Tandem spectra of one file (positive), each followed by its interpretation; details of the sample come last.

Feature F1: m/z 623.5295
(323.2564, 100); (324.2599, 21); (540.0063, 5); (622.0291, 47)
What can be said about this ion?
Tentative composition C36H72NaO6+. A better scan would help confirm this. Confidence 0.88. RT 7.2 min.

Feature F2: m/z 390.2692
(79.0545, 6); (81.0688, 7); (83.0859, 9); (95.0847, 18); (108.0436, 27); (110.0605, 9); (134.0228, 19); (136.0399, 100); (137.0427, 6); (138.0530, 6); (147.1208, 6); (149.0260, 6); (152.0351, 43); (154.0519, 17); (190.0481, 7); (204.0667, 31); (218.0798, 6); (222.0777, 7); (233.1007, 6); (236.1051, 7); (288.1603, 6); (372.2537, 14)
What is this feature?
Likely formula C23H35NO4 ([M+H]+, ion C23H36NO4+). Class: Benzene and substituted derivatives. Confidence 0.88. RT 7.7 min.
Assigned peaks: 79.0545 C6H7+; 81.0688 C6H9+; 83.0859 C6H11+; 95.0847 C7H11+; 108.0436 C6H6NO+; 110.0605 C6H8NO+; 134.0228 C7H4NO2+; 136.0399 C7H6NO2+; 138.0530 C7H8NO2+; 152.0351 C7H6NO3+; 190.0481 C10H8NO3+; 204.0667 C11H10NO3+; 218.0798 C12H12NO3+; 288.1603 C17H22NO3+; 372.2537 C23H34NO3+

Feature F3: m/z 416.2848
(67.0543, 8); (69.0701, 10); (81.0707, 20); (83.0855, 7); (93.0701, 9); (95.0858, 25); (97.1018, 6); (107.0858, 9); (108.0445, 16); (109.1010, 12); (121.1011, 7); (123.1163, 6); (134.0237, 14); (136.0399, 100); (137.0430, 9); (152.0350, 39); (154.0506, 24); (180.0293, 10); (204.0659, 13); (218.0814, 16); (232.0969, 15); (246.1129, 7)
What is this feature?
Likely formula C25H37NO4 ([M+H]+, ion C25H38NO4+). A better scan would help confirm this. Confidence 0.74. RT 8.0 min.
Assigned peaks: 67.0543 C5H7+; 69.0701 C5H9+; 81.0707 C6H9+; 83.0855 C6H11+; 93.0701 C7H9+; 95.0858 C7H11+; 97.1018 C7H13+; 107.0858 C8H11+; 108.0445 C6H6NO+; 109.1010 C8H13+; 121.1011 C9H13+; 123.1163 C9H15+; 134.0237 C7H4NO2+; 136.0399 C7H6NO2+; 152.0350 C7H6NO3+; 154.0506 C7H8NO3+; 180.0293 C8H6NO4+; 204.0659 C11H10NO3+; 218.0814 C12H12NO3+; 232.0969 C13H14NO3+; 246.1129 C14H16NO3+

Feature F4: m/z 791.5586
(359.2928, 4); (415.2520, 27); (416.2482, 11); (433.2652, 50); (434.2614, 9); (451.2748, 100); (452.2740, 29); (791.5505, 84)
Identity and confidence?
Tentative composition C48H80KO6+. This ion alone may not settle the call. Confidence 0.73. RT 6.9 min.
Assigned peaks: 359.2928 C24H39O2+; 433.2652 C24H42KO4+; 451.2748 C24H44KO5+; 791.5505 C48H80KO6+ (precursor)

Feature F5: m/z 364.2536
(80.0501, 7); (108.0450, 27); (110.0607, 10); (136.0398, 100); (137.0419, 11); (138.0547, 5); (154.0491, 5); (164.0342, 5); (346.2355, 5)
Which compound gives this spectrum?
[M+H]+ of C21H33NO4; probably 2-hydroxy-5-(tetradecanoylamino)benzoic acid, CCCCCCCCCCCCCC(=O)Nc1ccc(O)c(C(=O)O)c1 or a near isomer. Class: Benzene and substituted derivatives. Confidence 0.77. RT 7.6 min.
Structure candidates for C21H33NO4 [M+H]+, most likely first: 0.77 2-hydroxy-5-(tetradecanoylamino)benzoic acid, CCCCCCCCCCCCCC(=O)Nc1ccc(O)c(C(=O)O)c1; 0.23 not listed
Assigned peaks: 80.0501 C5H6N+; 108.0450 C6H6NO+; 110.0607 C6H8NO+; 136.0398 C7H6NO2+; 138.0547 C7H8NO2+; 154.0491 C7H8NO3+; 164.0342 C8H6NO3+; 346.2355 C21H32NO3+

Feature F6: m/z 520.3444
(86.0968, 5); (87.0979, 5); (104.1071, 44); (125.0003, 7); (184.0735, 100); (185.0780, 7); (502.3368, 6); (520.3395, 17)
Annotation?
Likely formula C26H50NO7P ([M+H]+, ion C26H51NO7P+). Class: Glycerophospholipids. Confidence 0.96. RT 6.3 min.
Assigned peaks: 86.0968 C5H12N+; 104.1071 C5H14NO+; 125.0003 C2H6O4P+; 520.3395 C26H51NO7P+ (precursor)

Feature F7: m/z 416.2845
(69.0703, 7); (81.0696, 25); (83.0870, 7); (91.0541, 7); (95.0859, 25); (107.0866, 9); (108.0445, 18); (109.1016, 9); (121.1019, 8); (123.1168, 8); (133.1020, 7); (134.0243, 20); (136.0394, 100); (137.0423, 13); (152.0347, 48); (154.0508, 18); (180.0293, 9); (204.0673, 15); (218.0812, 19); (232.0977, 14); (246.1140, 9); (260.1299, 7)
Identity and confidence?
Likely formula C25H37NO4 ([M+H]+, ion C25H38NO4+). Class: Benzene and substituted derivatives. A better scan would help confirm this. Confidence 0.81. RT 7.9 min.
Assigned peaks: 69.0703 C5H9+; 81.0696 C6H9+; 83.0870 C6H11+; 91.0541 C7H7+; 95.0859 C7H11+; 107.0866 C8H11+; 108.0445 C6H6NO+; 109.1016 C8H13+; 121.1019 C9H13+; 123.1168 C9H15+; 133.1020 C10H13+; 134.0243 C7H4NO2+; 136.0394 C7H6NO2+; 152.0347 C7H6NO3+; 154.0508 C7H8NO3+; 180.0293 C8H6NO4+; 218.0812 C12H12NO3+; 232.0977 C13H14NO3+; 246.1140 C14H16NO3+

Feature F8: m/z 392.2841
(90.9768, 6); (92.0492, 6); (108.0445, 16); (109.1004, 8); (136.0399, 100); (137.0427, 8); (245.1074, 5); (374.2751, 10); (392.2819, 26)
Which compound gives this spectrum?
Tentatively 5-(hexadecanoylamino)-2-hydroxybenzoic acid, CCCCCCCCCCCCCCCC(=O)Nc1ccc(O)c(C(=O)O)c1 or a related isomer (C23H37NO4, [M+H]+). Class: Benzene and substituted derivatives. A better scan would help confirm this. Confidence 0.68. RT 8.2 min.
Structure candidates for C23H37NO4 [M+H]+, most likely first: 0.68 5-(hexadecanoylamino)-2-hydroxybenzoic acid, CCCCCCCCCCCCCCCC(=O)Nc1ccc(O)c(C(=O)O)c1; 0.32 not listed
Assigned peaks: 92.0492 C6H6N+; 108.0445 C6H6NO+; 109.1004 C8H13+; 136.0399 C7H6NO2+; 392.2819 C23H38NO4+ (precursor)

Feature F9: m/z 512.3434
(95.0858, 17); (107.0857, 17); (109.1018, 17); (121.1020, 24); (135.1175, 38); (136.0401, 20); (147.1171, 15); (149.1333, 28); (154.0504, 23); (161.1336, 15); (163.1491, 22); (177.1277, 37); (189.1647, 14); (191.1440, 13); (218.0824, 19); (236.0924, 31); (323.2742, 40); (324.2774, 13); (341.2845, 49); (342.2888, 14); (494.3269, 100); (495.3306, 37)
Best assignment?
Tentative composition C31H46NO5+. A better scan would help confirm this. Confidence 0.72. RT 7.0 min.
Structure candidates for C31H45NO5 [M+H]+, most likely first: 0.11 CC(CCC(=O)Nc1ccc(O)c(C(=O)O)c1)C1CCC2C3CCC4CC(O)CCC4(C)C3CCC12C (in silico); 0.04 CC(CCC(=O)Nc1ccc(O)c(C(=O)O)c1)C1CCC2C3C(O)CC4CCCCC4(C)C3CCC12C; 0.85 not listed
Assigned peaks: 95.0858 C7H11+; 107.0857 C8H11+; 109.1018 C8H13+; 121.1020 C9H13+; 135.1175 C10H15+; 136.0401 C7H6NO2+; 147.1171 C11H15+; 149.1333 C11H17+; 154.0504 C7H8NO3+; 163.1491 C12H19+; 177.1277 C12H17O+; 189.1647 C14H21+; 191.1440 C13H19O+; 218.0824 C12H12NO3+; 236.0924 C12H14NO4+; 323.2742 C24H35+; 341.2845 C24H37O+; 494.3269 C31H44NO4+

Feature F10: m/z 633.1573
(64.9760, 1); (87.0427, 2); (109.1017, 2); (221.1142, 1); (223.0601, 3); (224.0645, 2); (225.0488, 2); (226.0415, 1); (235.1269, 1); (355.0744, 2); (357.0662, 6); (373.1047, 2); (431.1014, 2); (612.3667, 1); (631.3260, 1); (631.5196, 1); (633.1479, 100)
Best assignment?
Likely siloxane background ion. A better scan would help confirm this. Confidence 0.90. RT 9.0 min.

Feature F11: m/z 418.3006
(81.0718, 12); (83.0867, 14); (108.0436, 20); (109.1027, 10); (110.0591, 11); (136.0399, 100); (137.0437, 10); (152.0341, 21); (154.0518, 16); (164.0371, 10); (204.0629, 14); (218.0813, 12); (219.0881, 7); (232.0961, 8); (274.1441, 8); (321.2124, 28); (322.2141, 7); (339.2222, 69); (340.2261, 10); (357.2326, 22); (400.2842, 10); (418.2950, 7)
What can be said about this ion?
Tentatively the lipid FA 18:1 amide of 5-aminosalicylic acid (C25H39NO4, [M+H]+). Confidence 0.58. RT 7.1 min.
Assigned peaks: 83.0867 C6H11+; 108.0436 C6H6NO+; 110.0591 C6H8NO+; 136.0399 C7H6NO2+; 152.0341 C7H6NO3+; 204.0629 C11H10NO3+; 218.0813 C12H12NO3+; 232.0961 C13H14NO3+; 274.1441 C16H20NO3+; 400.2842 C25H38NO3+; 418.2950 C25H40NO4+ (precursor)

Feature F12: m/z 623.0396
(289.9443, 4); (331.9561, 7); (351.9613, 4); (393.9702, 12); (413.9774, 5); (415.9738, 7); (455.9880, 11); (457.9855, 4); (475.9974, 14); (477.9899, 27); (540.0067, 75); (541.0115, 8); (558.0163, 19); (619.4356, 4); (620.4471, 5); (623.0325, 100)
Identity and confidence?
Likely inorganic or metal-containing ion. A better scan would help confirm this. Confidence 0.76. RT 7.7 min.

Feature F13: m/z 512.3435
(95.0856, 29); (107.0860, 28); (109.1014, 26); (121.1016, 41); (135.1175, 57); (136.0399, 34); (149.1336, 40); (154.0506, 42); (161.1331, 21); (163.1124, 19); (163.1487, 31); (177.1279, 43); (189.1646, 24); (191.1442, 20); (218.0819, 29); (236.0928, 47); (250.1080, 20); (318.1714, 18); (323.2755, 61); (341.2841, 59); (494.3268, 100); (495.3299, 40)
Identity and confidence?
Tentative composition C31H46NO5+. A better scan would help confirm this. Confidence 0.72. RT 7.0 min.
Structure candidates for C31H45NO5 [M+H]+, most likely first: 0.11 CC(CCC(=O)Nc1ccc(O)c(C(=O)O)c1)C1CCC2C3CCC4CC(O)CCC4(C)C3CCC12C (in silico); 0.04 CC(CCC(=O)Nc1ccc(O)c(C(=O)O)c1)C1CCC2C3C(O)CC4CCCCC4(C)C3CCC12C; 0.85 not listed
Assigned peaks: 95.0856 C7H11+; 107.0860 C8H11+; 109.1014 C8H13+; 121.1016 C9H13+; 135.1175 C10H15+; 136.0399 C7H6NO2+; 149.1336 C11H17+; 154.0506 C7H8NO3+; 161.1331 C12H17+; 163.1124 C11H15O+; 163.1487 C12H19+; 177.1279 C12H17O+; 189.1646 C14H21+; 191.1442 C13H19O+; 218.0819 C12H12NO3+; 236.0928 C12H14NO4+; 250.1080 C13H16NO4+; 318.1714 C18H24NO4+; 323.2755 C24H35+; 341.2841 C24H37O+; 494.3268 C31H44NO4+

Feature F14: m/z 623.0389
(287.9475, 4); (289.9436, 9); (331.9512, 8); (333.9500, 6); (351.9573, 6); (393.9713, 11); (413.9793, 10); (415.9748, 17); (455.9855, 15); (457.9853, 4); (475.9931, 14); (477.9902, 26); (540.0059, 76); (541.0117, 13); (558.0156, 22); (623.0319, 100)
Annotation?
Likely inorganic or metal-containing ion. A better scan would help confirm this. Confidence 0.77. RT 8.7 min.

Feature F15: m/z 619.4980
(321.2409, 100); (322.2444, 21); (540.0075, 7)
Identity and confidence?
Tentative composition C36H68NaO6+. A better scan would help confirm this. Confidence 0.89. RT 7.4 min.

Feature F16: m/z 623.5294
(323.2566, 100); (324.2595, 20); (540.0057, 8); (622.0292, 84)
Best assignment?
Tentative composition C36H72NaO6+. A better scan would help confirm this. RT 7.2 min.

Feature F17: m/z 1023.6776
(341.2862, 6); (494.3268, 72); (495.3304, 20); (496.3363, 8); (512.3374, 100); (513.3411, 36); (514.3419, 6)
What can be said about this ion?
Tentative composition C62H91N2O10+. Class: Steroids and steroid derivatives. Confidence 0.90. RT 7.0 min.
Structure candidates for C31H45NO5 [2M+H]+, most likely first: 0.19 CC(CCC(=O)Nc1ccc(O)c(C(=O)O)c1)C1CCC2C3CCC4CC(O)CCC4(C)C3CCC12C (in silico); 0.81 not listed

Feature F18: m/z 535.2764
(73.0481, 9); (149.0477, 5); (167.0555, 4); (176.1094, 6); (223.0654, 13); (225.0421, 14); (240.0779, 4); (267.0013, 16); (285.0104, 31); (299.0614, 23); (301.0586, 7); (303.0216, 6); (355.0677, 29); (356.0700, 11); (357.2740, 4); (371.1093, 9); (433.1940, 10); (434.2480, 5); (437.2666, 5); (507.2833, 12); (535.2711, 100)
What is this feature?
Likely siloxane background ion. Confidence 0.95. RT 8.5 min.

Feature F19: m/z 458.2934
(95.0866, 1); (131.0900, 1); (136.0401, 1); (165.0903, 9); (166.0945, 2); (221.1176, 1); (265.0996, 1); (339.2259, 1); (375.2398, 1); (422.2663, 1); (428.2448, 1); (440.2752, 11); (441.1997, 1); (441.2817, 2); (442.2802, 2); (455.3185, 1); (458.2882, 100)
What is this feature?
Likely formula C25H41NO5 ([M+Na]+, ion C25H41NNaO5+). Class: Benzene and substituted derivatives. This ion alone may not settle the call. Confidence 0.87. RT 7.2 min.
Assigned peaks: 95.0866 C7H11+; 136.0401 C7H6NO2+; 165.0903 C10H13O2+; 221.1176 C13H17O3+; 339.2259 C21H32NaO2+; 440.2752 C25H39NNaO4+; 458.2882 C25H41NNaO5+ (precursor)

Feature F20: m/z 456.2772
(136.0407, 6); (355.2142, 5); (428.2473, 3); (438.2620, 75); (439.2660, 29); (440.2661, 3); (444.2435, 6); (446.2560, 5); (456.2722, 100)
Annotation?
Tentative composition C25H39NNaO5+. Confidence 0.74. RT 7.3 min.
Assigned peaks: 438.2620 C25H37NNaO4+; 456.2722 C25H39NNaO5+ (precursor)

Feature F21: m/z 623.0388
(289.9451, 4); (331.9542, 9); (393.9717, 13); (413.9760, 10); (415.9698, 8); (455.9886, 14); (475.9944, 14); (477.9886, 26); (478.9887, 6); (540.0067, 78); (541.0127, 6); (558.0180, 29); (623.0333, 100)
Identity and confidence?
Likely inorganic or metal-containing ion. A better scan would help confirm this. Confidence 0.78. RT 6.5 min.

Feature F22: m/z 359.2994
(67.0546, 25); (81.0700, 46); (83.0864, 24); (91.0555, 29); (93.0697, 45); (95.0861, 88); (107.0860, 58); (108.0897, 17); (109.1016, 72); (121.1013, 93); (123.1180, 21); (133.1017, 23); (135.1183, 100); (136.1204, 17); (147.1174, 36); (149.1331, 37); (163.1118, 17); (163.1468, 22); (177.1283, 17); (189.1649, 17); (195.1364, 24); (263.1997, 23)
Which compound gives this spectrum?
Tentatively Lithocholic acid, CC(CCC(=O)O)C1CCC2C3CCC4CC(O)CCC4(C)C3CCC12C (C24H40O3, [M+H-H2O]+). Class: Steroids and steroid derivatives. Confidence 0.60. RT 7.0 min.
Structure candidates for C24H40O3 [M+H-H2O]+, most likely first: 0.60 Lithocholic acid, CC(CCC(=O)O)C1CCC2C3CCC4CC(O)CCC4(C)C3CCC12C; 0.04 CC(CCC(=O)O)C1CCC2C3CCC4CCCC(O)C4(C)C3CCC12C; 0.03 7alpha-Hydroxy-5beta-cholan-24-oic Acid, CC(CCC(=O)O)C1CCC2C3C(O)CC4CCCCC4(C)C3CCC12C; 0.33 not listed
Assigned peaks: 67.0546 C5H7+; 81.0700 C6H9+; 83.0864 C6H11+; 91.0555 C7H7+; 93.0697 C7H9+; 95.0861 C7H11+; 107.0860 C8H11+; 109.1016 C8H13+; 121.1013 C9H13+; 123.1180 C9H15+; 133.1017 C10H13+; 147.1174 C11H15+; 149.1331 C11H17+; 163.1118 C11H15O+; 163.1468 C12H19+; 177.1283 C12H17O+; 189.1649 C14H21+; 195.1364 C12H19O2+; 263.1997 C17H27O2+

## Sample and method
Organism: Homo sapiens
MS platform: maXis
Preparation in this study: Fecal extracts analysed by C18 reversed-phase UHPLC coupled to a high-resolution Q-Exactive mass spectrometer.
Clinical group: ulcerative colitis
Material: feces
Study: IBD Severity Part 2 Human Samples
Repository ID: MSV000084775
